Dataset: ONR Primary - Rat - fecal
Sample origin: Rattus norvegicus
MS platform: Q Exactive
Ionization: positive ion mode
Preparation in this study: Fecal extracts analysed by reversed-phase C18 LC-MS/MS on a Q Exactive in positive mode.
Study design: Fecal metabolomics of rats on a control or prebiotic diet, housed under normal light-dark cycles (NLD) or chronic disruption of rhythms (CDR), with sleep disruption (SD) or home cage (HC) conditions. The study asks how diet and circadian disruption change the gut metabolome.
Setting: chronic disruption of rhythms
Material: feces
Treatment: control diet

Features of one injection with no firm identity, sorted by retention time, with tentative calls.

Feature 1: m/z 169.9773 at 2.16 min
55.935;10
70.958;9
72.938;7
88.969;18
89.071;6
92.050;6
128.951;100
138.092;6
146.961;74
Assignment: Reads as inorganic or metal-containing ion.

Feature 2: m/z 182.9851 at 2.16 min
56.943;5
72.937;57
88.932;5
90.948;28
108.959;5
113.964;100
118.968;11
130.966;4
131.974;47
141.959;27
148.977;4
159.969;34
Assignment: Reads as inorganic or metal-containing ion.

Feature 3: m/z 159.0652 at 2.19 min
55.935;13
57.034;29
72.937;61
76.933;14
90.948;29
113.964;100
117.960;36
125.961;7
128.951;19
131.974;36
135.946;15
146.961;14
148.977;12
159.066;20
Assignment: Best ion formula, uncertain: C7H11O4+. This spectrum alone may not be enough to confirm it. Much of the strong signal is not assigned to this ion.

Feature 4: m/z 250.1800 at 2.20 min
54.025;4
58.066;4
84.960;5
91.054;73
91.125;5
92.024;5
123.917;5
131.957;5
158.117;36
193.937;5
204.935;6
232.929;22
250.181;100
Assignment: Likely formula C15H24NO2 ([M]+, ion C15H24NO2+). This scan alone may not settle the call.
Structure candidates for C15H24NO2 [M]+, most likely first: C[N+](C)(CCCCCC(=O)O)Cc1ccccc1 (in silico) (0.15); other (0.85)
Peak assignments: 58.066 = C3H8N+; 91.054 = C7H7+; 158.117 = C8H16NO2+; 250.181 = C15H24NO2+ (precursor)

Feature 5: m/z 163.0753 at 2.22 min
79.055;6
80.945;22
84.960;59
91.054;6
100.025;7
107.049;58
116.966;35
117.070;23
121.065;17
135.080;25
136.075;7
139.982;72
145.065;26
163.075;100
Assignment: Ion formula C10H11O2+; adduct and structure open.

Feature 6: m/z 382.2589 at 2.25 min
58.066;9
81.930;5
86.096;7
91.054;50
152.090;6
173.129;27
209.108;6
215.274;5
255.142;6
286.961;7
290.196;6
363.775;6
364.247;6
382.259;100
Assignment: Best ion formula, uncertain: C21H36NO5+. This scan alone may not settle the call.
Peak assignments: 58.066 = C3H8N+; 86.096 = C5H12N+; 91.054 = C7H7+; 290.196 = C14H28NO5+; 364.247 = C21H34NO4+; 382.259 = C21H36NO5+ (precursor)

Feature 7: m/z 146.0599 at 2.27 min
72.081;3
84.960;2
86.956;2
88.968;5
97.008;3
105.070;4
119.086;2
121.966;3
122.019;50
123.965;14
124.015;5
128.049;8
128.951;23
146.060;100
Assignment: Best ion formula, uncertain: C9H8NO+. This scan alone may not settle the call.

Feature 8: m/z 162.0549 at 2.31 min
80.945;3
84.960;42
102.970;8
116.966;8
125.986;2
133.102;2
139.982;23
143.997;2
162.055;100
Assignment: Likely magnesium adduct ion: MgC3H12N3OS+.

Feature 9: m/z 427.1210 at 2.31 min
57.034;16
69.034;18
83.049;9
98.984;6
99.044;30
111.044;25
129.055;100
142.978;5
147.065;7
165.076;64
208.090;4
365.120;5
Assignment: Candidate ion formulas, none certain: C17H24NaO11+ 0.83; C12H28O14P+ 0.16. The first would be C17H24O11 as [M+Na]+. Assuming C17H24NaO11+: assigned ions: 365.120 C16H22NaO8+, 165.076 C6H13O5+, 147.065 C6H11O4+, 129.055 C6H9O3+, 111.044 C6H7O2+, 99.044 C5H7O2+, 83.049 C5H7O+, 69.034 C4H5O+, 57.034 C3H5O+. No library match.

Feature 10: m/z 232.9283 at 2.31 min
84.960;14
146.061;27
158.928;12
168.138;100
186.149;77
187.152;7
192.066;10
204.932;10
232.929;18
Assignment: Mass differences fit C2H2O3 to 158.928. Formula: undetermined. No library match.

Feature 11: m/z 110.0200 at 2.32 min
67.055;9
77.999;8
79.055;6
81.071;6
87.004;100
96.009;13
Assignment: Likely magnesium adduct ion: MgC2H4N3O+. This scan alone may not settle the call.

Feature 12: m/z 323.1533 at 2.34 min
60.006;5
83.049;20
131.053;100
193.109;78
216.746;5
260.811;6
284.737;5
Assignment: Candidate ion formulas, none certain: C15H23N4O2S+ 0.56. The first would be C15H22N4O2S as [M+H]+. Assuming C15H23N4O2S+: peaks explained: 193.109 C9H13N4O+, 131.053 C6H11OS+, 83.049 C5H7O+. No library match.

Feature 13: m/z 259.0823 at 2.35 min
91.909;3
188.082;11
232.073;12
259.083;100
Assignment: Likely formula C12H10N4O3 ([M+H]+, ion C12H11N4O3+).
Structure candidates for C12H10N4O3 [M+H]+, most likely first: Cc1cc2[nH]c3nc(=O)[nH]c(=O)c-3nc2c(O)c1C (in silico) (0.10); Cn1c2nc3ccccc3[n+](=O)c-2c([O-])n(C)c1=O (0.09); 8-methoxy-7-methyl-1H-benzo[g]pteridine-2,4-dione, COc1cc2nc3[nH]c(=O)[nH]c(=O)c3nc2cc1C (0.04); 9-hydroxy-7,8-dimethyl-1H-benzo[g]pteridine-2,4-dione, Cc1cc2nc3c(=O)[nH]c(=O)nc-3[nH]c2c(O)c1C (in silico) (0.04); other (0.73)
Peak assignments: 188.082 = C10H10N3O+; 232.073 = C11H10N3O3+; 259.083 = C12H11N4O3+ (precursor)

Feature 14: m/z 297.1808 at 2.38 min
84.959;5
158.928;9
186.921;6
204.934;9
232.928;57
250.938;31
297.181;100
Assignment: Reads as inorganic or metal-containing ion.

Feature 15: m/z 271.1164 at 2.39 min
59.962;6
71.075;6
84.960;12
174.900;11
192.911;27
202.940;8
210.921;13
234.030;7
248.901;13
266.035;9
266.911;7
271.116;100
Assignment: Reads as inorganic or metal-containing ion.

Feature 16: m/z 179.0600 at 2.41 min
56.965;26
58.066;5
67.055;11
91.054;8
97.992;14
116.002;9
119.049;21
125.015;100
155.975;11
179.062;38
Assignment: Likely formula C11H11Cl ([M+H]+, ion C11H12Cl+). Likely class: Benzene and substituted derivatives.
Peak assignments: 67.055 = C5H7+; 91.054 = C7H7+; 97.992 = C5H3Cl+•; 125.015 = C7H6Cl+; 179.062 = C11H12Cl+ (precursor)

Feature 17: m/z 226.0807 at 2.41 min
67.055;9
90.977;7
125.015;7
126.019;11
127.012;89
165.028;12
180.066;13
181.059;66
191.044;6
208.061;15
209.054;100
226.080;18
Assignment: Best ion formula, uncertain: C12H15ClNO+. What was isolated is the M+2 isotope of that ion.

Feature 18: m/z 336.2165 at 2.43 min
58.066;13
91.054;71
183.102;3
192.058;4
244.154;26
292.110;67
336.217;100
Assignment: Best ion formula, uncertain: C19H30NO4+. This scan alone may not settle the call.
Peak assignments: 58.066 = C3H8N+; 91.054 = C7H7+; 183.102 = C10H15O3+; 244.154 = C12H22NO4+; 336.217 = C19H30NO4+ (precursor)

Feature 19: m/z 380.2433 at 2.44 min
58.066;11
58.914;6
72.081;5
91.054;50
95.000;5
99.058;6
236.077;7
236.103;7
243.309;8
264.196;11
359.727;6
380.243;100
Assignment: Best ion formula, uncertain: C21H34NO5+.
Peak assignments: 58.066 = C3H8N+; 72.081 = C4H10N+; 91.054 = C7H7+; 95.000 = C4HNO2+•; 264.196 = C16H26NO2+; 380.243 = C21H34NO5+ (precursor)

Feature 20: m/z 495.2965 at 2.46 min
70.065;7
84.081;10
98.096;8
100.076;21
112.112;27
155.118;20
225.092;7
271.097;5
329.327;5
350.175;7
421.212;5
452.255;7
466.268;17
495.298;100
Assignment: Likely formula C28H38N4O4 ([M+H]+, ion C28H39N4O4+).
Structure candidates for C28H38N4O4 [M+H]+, most likely first: O=C1CC2NCCCNCCCCN(CCCN1)C(=O)CCc1ccc(O)c(c1)Oc1ccc2cc1 (in silico) (0.13); O=C1CC(c2ccc(O)cc2)NCCCNCCCCN(C(=O)C=Cc2ccc(O)cc2)CCCN1 (0.03); other (0.84)
Peak assignments: 70.065 = C4H8N+; 84.081 = C5H10N+; 98.096 = C6H12N+; 100.076 = C5H10NO+; 112.112 = C7H14N+; 155.118 = C8H15N2O+; 225.092 = C15H13O2+; 271.097 = C16H15O4+; 350.175 = C22H24NO3+; 421.212 = C25H29N2O4+; 452.255 = C26H34N3O4+; 495.298 = C28H39N4O4+ (precursor)

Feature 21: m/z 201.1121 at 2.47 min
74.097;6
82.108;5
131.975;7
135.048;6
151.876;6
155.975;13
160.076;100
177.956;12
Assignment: Best ion formula, uncertain: C10H17O4+. This ion alone may not settle the call. Much of the strong signal is not assigned to this ion.

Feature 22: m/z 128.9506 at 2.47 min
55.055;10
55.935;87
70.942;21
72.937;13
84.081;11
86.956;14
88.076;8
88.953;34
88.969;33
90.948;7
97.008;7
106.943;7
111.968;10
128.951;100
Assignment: Likely iron adduct ion: FeC2H3NO2+.

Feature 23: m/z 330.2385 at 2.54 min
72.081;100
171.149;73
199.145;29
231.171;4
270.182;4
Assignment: Likely formula C16H31N3O4 ([M+H]+, ion C16H32N3O4+).
Structure candidates for C16H31N3O4 [M+H]+, most likely first: Val-Val-Leu, CC(C)CC(NC(=O)C(NC(=O)C(N)C(C)C)C(C)C)C(=O)O (0.29); Val-Val-Ile, CCC(C)C(NC(=O)C(NC(=O)C(N)C(C)C)C(C)C)C(=O)O (0.18); other (0.53)
Peak assignments: 72.081 = C4H10N+; 171.149 = C9H19N2O+; 199.145 = C10H19N2O2+; 231.171 = C11H23N2O3+; 270.182 = C13H24N3O3+

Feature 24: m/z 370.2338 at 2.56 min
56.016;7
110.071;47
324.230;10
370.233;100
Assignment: Best ion formula, uncertain: C18H32N3O5+. This scan alone may not settle the call.
Peak assignments: 110.071 = C5H8N3+; 370.233 = C18H32N3O5+ (precursor)

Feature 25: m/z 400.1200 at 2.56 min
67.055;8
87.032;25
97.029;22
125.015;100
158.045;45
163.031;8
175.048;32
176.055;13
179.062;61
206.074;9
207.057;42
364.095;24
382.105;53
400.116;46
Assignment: Fragments with one fitting formula: 97.029 C5H5O2+, 67.055 C5H7+. Formula: undetermined. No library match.

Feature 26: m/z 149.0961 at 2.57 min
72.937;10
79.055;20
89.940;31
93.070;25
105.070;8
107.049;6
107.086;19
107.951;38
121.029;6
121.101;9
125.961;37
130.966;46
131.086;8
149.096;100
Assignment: Ion formula C10H13O+; adduct and structure open.

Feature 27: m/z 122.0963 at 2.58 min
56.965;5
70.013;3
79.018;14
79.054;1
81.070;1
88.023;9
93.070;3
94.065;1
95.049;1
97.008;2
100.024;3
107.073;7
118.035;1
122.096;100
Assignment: Likely formula C8H11N ([M+H]+, ion C8H12N+).

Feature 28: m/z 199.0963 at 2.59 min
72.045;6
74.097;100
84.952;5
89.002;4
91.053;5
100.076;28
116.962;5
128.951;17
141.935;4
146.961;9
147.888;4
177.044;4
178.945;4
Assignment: Best ion formula, uncertain: C10H15O4+. This scan alone may not settle the call. Much of the strong signal is not assigned to this ion.

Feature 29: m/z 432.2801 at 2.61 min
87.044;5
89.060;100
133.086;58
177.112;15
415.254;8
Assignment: [M+NH4]+ of C18H38O10, probably Nonaethylene glycol, OCCOCCOCCOCCOCCOCCOCCOCCOCCO.
Structure candidates for C18H38O10 [M+NH4]+, most likely first: Nonaethylene glycol, OCCOCCOCCOCCOCCOCCOCCOCCOCCO (0.88); other (0.12)
Peak assignments: 87.044 = C4H7O2+; 89.060 = C4H9O2+; 133.086 = C6H13O3+; 177.112 = C8H17O4+; 415.254 = C18H39O10+
